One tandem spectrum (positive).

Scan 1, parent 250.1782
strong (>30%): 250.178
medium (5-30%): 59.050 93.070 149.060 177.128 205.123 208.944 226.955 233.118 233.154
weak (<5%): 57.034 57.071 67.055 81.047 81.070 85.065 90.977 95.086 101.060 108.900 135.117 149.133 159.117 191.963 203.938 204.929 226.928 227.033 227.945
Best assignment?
Composition C13H25NNaO2+; not identified further. This ion alone may not settle the call. RT = 3.9 min

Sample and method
Species: Mus musculus
Instrument: Q Exactive
Sample: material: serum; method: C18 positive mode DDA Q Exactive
Dataset: Maternal Infant Mouse Antibiotics
